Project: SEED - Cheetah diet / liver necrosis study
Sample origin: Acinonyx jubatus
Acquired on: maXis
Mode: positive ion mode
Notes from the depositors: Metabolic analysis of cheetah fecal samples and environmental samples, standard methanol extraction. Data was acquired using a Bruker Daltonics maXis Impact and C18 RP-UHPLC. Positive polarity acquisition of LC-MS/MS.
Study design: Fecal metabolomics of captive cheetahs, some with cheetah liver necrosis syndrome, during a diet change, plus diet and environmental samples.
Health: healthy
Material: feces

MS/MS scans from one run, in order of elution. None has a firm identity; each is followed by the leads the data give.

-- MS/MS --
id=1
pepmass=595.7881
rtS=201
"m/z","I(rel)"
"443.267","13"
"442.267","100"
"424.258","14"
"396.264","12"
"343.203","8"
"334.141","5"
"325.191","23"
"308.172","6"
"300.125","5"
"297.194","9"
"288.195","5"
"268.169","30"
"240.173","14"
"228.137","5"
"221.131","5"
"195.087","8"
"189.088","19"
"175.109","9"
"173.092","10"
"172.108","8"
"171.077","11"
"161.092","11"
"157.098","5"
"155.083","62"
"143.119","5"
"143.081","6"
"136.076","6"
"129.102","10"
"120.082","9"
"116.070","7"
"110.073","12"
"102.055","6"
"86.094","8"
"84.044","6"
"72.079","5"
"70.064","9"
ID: Low-mass fragments fit 120.082 C8H10N+, 116.070 C5H10NO2+, 102.055 C4H8NO2+.

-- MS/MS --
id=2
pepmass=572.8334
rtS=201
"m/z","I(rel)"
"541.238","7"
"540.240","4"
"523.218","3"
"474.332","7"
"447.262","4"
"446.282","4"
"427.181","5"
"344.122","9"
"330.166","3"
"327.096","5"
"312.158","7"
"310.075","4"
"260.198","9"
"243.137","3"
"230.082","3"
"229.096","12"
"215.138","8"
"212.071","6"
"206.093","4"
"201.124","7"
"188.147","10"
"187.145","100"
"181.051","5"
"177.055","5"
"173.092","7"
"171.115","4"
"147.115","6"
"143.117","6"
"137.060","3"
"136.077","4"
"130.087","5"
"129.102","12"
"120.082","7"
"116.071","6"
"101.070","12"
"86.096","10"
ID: Low-mass fragments fit 120.082 C8H10N+, 116.071 C5H10NO2+, 101.070 C4H9N2O+, 86.096 C5H12N+.

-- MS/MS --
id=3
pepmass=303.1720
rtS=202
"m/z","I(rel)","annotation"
"181.106","12",""
"180.103","100","C10H14NO2+"
"162.090","6",""
"138.092","15","C8H12NO+"
"136.077","4",""
"134.097","4",""
"131.086","3",""
"124.076","32","C7H10NO+"
"121.088","9","C5H13O3+"
"120.083","9",""
"110.097","4","C7H12N+"
"110.071","3",""
"107.069","4",""
ID: Best ion formula, uncertain: C17H23N2O3+.

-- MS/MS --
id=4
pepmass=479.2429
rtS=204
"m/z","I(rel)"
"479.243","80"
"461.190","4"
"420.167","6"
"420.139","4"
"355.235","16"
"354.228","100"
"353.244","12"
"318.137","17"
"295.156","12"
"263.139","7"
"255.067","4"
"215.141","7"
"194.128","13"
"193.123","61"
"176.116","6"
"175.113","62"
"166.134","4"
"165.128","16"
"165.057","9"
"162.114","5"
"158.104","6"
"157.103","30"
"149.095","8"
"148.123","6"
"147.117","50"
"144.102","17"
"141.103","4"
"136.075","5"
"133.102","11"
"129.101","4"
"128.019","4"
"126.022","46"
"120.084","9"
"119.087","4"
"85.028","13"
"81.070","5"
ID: Low-mass fragments fit 157.103 C12H13+, 133.102 C10H13+. Formula candidates: C21H39N2O8S+ (score 0.32, explains 97%); C24H35N2O8+ (score 0.17, explains 94%).

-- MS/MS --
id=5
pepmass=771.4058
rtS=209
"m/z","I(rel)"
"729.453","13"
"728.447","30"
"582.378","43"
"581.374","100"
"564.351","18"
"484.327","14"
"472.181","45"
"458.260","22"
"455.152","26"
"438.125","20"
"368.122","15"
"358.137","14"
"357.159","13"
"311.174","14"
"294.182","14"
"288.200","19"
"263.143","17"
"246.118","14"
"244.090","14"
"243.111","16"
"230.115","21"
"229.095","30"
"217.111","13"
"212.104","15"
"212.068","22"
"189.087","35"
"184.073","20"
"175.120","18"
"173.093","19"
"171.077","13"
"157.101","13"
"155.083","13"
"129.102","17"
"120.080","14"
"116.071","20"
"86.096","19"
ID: Low-mass fragments fit 116.071 C5H10NO2+, 86.096 C5H12N+.

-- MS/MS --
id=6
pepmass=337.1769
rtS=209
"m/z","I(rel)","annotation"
"255.068","3",""
"182.082","21","C9H12NO3+"
"166.077","4",""
"165.075","11",""
"164.072","100","C9H10NO2+"
"137.081","4",""
"136.077","35","C8H10NO+"
"126.023","2",""
"124.077","12","C7H10NO+"
"120.081","4","C8H10N+"
ID: Best ion formula, uncertain: C17H25N2O5+.

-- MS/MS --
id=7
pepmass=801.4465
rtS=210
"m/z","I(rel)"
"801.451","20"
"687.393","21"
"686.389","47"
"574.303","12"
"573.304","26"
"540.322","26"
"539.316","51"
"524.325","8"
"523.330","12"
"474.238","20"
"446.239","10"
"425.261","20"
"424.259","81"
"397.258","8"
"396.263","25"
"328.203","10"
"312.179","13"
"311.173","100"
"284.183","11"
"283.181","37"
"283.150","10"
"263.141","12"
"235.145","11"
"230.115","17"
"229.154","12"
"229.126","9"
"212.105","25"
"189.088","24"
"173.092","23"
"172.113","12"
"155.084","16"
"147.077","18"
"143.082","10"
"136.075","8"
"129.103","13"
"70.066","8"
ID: Low-mass fragments fit 70.066 C4H8N+.

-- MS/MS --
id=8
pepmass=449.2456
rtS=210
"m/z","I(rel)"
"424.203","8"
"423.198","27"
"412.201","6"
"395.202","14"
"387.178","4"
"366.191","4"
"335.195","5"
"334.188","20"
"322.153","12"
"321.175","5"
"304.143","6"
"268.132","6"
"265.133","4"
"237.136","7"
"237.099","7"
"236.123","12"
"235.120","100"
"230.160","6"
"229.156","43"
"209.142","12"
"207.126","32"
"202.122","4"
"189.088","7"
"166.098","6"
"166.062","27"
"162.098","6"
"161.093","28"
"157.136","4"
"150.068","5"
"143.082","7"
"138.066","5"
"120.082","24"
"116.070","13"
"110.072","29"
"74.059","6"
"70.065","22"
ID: Probably not a sample metabolite as such: magnesium adduct ion, MgC17H37N4O8+.

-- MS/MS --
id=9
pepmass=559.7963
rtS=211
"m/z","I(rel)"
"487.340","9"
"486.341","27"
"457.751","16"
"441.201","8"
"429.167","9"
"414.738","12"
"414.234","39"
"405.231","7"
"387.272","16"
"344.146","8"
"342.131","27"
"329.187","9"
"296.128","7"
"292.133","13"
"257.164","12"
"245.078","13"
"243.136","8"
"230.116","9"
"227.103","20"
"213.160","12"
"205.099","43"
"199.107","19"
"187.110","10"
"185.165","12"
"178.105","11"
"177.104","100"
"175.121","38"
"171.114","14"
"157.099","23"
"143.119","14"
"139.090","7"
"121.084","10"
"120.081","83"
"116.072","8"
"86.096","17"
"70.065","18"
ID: Low-mass fragments fit 116.072 C5H10NO2+, 86.096 C5H12N+, 70.065 C4H8N+. Commonly read as 86.096 (leucine or isoleucine immonium), 70.065 (proline immonium), though other structures fit.

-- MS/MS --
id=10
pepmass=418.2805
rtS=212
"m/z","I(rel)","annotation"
"418.281","100","precursor"
"416.262","32",""
"400.273","21","C21H38NO6+ (loss of H2O)"
"303.166","10",""
"293.152","5",""
"239.167","19","C14H23O3+"
"237.145","7",""
"226.103","5",""
"221.154","41","C14H21O2+"
"202.089","7",""
"197.155","6","C12H21O2+"
"197.083","6","C10H13O4+"
"195.140","22","C12H19O2+"
"194.165","10",""
"193.160","73","C13H21O+"
"180.102","32","C10H14NO2+"
"179.144","7","C12H19O+"
"175.149","16","C13H19+"
"169.123","7","C10H17O2+"
"155.108","11","C9H15O2+"
"147.117","6","C11H15+"
"144.102","22","C7H14NO2+"
"141.126","18",""
"137.096","13","C9H13O+"
"127.112","8","C8H15O+"
"125.061","8","C7H9O2+"
"124.076","7","C7H10NO+"
"120.082","11","C8H10N+"
"113.060","11","C6H9O2+"
"99.080","11","C6H11O+"
"95.086","5","C7H11+"
"86.096","9","C5H12N+"
"85.028","23","C4H5O2+"
"81.069","6","C6H9+"
"79.048","6",""
"71.084","5",""
ID: C21H40NO7+; most likely C21H39NO7 as [M+H]+. No structure assigned.

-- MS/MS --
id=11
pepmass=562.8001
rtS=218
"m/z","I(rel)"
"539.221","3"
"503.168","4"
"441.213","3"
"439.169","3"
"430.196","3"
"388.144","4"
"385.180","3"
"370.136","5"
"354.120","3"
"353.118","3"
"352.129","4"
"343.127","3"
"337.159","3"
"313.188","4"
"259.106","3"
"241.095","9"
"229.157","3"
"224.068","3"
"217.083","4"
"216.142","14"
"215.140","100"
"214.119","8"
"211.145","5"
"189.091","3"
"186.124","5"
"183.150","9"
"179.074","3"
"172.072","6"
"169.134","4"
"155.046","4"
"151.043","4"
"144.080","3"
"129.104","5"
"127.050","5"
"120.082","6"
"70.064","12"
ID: Low-mass fragments fit 120.082 C8H10N+, 70.064 C4H8N+.

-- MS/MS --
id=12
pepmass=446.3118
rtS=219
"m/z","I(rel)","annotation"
"446.310","100","precursor"
"444.296","21",""
"443.281","8",""
"324.112","14",""
"271.208","8",""
"268.174","8",""
"267.171","61",""
"253.191","9",""
"251.150","20",""
"250.145","97",""
"229.110","18","C11H17O5+"
"188.073","9","C11H10NO2+"
"179.076","17",""
"179.039","8",""
"167.106","18","C10H15O2+"
"159.119","10","C12H15+"
"158.099","11",""
"157.137","9",""
"149.100","8",""
"147.118","11","C11H15+"
"144.104","10","C7H14NO2+"
"143.075","8",""
"138.060","9",""
"137.097","8","C9H13O+"
"137.061","82","C8H9O2+"
"133.103","9","C10H13+"
"127.076","9","C7H11O2+"
"125.060","25","C7H9O2+"
"124.077","7","C7H10NO+"
"121.101","11","C9H13+"
"119.087","11","C9H11+"
"109.102","8","C8H13+"
"99.079","15",""
"86.096","8","C5H12N+"
"85.029","23","C4H5O2+"
"81.070","8","C6H9+"
ID: Best ion formula, uncertain: C23H44NO7+. This scan alone may not settle the call.

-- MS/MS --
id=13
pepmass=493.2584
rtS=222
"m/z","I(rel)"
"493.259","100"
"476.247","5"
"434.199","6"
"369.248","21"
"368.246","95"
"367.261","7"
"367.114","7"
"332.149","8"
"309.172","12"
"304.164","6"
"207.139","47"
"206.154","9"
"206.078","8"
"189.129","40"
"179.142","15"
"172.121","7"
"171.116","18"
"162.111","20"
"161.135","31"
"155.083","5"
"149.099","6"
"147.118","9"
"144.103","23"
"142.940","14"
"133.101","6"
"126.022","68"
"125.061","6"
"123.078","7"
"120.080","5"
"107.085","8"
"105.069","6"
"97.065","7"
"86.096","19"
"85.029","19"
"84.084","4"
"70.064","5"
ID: Low-mass fragments fit 147.118 C11H15+, 125.061 C7H9O2+, 86.096 C5H12N+, 70.064 C4H8N+. Commonly read as 86.096 (leucine or isoleucine immonium), though other structures fit.

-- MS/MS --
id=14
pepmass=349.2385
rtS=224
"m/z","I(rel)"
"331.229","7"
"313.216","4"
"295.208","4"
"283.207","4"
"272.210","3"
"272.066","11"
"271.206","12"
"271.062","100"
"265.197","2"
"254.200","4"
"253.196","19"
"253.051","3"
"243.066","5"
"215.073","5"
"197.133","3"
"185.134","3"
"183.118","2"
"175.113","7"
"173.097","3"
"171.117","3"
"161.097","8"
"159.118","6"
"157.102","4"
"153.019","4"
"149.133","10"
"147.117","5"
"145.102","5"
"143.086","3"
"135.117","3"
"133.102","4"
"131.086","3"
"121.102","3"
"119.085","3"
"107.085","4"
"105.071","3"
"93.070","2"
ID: C21H33O4+; most likely C21H32O4 as [M+H]+. No structure assigned. Much of the strong signal is not assigned to this ion.

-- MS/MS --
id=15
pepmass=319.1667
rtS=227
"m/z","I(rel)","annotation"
"273.161","2",""
"259.147","6","C15H19N2O2+ (loss of C2H4O2)"
"258.113","2",""
"257.130","2",""
"231.153","2",""
"195.087","5",""
"194.082","56","C10H12NO3+"
"176.071","18","C10H10NO2+"
"167.091","7",""
"166.087","89","C9H12NO2+"
"149.081","14",""
"148.076","100","C9H10NO+"
"136.075","2",""
"135.068","8",""
"134.061","23","C8H8NO+"
"132.082","4","C9H10N+"
"124.075","4",""
"120.080","3",""
"107.076","2",""
"106.064","12","C7H8N+"
"93.070","4",""
ID: C17H23N2O4+; most likely C17H22N2O4 as [M+H]+. No structure assigned.

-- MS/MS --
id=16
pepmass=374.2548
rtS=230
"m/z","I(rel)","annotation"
"374.255","100","precursor"
"372.245","3",""
"356.118","3",""
"298.173","3",""
"297.171","26","C16H25O5+ (loss of C3H11NO)"
"213.154","3",""
"213.076","8",""
"195.138","6","C12H19O2+"
"171.138","14","C10H19O2+"
"159.118","5","C12H15+"
"154.131","6",""
"153.130","26",""
"149.135","7",""
"145.105","4",""
"144.103","26","C7H14NO2+"
"136.122","9",""
"135.118","73","C10H15+"
"133.100","3",""
"131.087","3","C10H11+"
"129.083","3",""
"127.113","29","C8H15O+"
"121.099","3",""
"115.111","3",""
"113.096","5","C7H13O+"
"111.082","9","C7H11O+"
"109.100","13",""
"107.086","16","C8H11+"
"97.065","14","C6H9O+"
"93.070","11","C7H9+"
"91.054","5","C7H7+"
"85.102","3",""
"85.029","17","C4H5O2+"
"83.085","4","C6H11+"
"81.070","5","C6H9+"
"79.052","3",""
"69.070","5","C5H9+"
ID: C19H36NO6+; most likely C19H35NO6 as [M+H]+. No structure assigned.
Chance of each structure for C19H35NO6 [M+H]+: CCCCCC(O)C1CCC(CC(=O)OC(CC(=O)[O-])C[N+](C)(C)C)O1 (in silico): 12%; not listed: 88%
